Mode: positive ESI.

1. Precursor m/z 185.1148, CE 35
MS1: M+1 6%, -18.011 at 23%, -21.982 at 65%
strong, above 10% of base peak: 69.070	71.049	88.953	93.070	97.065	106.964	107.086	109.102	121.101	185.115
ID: Best ion formula, uncertain: C8H18NaO3+. Retention time: 8.7 min.

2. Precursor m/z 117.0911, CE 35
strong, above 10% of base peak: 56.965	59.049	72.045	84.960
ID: C6H13O2+; most likely C6H12O2 as [M+H]+. No structure assigned. Some main peaks are unassigned, so the spectrum may be mixed. The spectrum may be mixed. Retention time: 8.6 min.

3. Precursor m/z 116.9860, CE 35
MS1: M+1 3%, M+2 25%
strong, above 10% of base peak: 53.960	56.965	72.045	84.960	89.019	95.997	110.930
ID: Likely inorganic or metal-containing ion. Retention time: 8.6 min.

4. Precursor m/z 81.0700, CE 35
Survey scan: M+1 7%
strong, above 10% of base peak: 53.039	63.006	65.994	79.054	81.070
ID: Ion formula C6H9+; adduct and structure open. This scan alone may not settle the call. Retention time: 8.7 min.

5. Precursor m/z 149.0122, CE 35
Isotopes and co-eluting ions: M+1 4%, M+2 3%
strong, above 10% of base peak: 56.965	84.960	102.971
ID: Reads as calcium adduct ion (CaC3H9O4+). Retention time: 8.7 min.

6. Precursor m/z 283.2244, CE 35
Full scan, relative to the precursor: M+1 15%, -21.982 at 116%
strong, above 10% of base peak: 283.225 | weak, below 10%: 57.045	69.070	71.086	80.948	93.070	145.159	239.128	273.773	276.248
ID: Ion formula C15H32NaO3+; adduct and structure open. This ion alone may not settle the call. Retention time: 8.7 min.

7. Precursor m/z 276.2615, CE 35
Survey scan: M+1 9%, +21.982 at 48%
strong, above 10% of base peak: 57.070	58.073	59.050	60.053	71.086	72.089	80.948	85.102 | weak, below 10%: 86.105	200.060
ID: C16H35O3+; most likely C16H34O3 as [M+H]+. No structure assigned. What was isolated is the M+1 isotope of that ion. Retention time: 8.6 min.

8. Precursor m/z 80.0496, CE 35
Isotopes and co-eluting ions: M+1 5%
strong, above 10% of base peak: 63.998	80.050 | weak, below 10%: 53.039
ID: Best ion formula, uncertain: C5H6N+. Possibly formed in the source. Retention time: 8.6 min.

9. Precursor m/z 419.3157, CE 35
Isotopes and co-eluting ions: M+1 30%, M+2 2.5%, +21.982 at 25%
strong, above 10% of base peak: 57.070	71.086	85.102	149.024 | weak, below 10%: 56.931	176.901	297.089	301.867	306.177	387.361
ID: Tentative formulas, best first: C26H43O4+ (66% of fragment height). Top candidate: [M+H]+ of C26H42O4. If C26H43O4+: assigned ions: 149.024 C8H5O3+, 85.102 C6H13+, 71.086 C5H11+, 57.070 C4H9+. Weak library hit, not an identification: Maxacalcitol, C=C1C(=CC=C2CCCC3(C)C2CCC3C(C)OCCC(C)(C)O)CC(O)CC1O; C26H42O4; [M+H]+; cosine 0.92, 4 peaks. Retention time: 8.7 min.

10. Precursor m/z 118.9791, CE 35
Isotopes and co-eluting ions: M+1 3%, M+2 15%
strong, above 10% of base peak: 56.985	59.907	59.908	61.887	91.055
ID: Likely inorganic or metal-containing ion. Retention time: 8.6 min.

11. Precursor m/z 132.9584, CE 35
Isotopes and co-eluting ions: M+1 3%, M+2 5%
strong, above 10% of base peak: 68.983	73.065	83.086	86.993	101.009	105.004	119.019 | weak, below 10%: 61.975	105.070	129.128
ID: Unassigned. Retention time: 8.7 min.

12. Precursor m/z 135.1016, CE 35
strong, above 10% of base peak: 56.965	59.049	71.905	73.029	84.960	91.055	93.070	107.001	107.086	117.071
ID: Best ion formula, uncertain: C6H15O3+. Some main peaks are unassigned, so the spectrum may be mixed. The spectrum may be mixed. Retention time: 8.6 min.

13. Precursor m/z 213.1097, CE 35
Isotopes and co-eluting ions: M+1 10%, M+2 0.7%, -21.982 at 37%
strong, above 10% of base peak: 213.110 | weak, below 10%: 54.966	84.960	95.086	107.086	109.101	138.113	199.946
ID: Ion formula C9H18NaO4+; adduct and structure open. This ion alone may not settle the call. Retention time: 8.7 min.

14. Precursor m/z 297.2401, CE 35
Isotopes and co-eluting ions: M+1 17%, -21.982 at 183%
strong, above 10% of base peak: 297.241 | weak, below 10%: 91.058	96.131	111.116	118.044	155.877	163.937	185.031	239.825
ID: Ion formula C16H34NaO3+; adduct and structure open. This ion alone may not settle the call. Retention time: 8.7 min.

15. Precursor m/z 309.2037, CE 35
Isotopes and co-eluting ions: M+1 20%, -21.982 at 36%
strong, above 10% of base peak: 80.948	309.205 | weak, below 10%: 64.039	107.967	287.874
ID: Ion formula C16H30NaO4+; adduct and structure open. This ion alone may not settle the call. Retention time: 8.6 min.

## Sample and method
Sample origin: Vibrio cholerae
Instrument: Thermo Fusion Orbitrap
Study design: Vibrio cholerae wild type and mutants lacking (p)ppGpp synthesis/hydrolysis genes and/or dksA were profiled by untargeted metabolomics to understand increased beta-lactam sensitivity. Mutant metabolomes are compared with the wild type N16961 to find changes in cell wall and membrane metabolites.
Strain: N16961 background
Material: bacterial cells
Method: rp pos
Sample: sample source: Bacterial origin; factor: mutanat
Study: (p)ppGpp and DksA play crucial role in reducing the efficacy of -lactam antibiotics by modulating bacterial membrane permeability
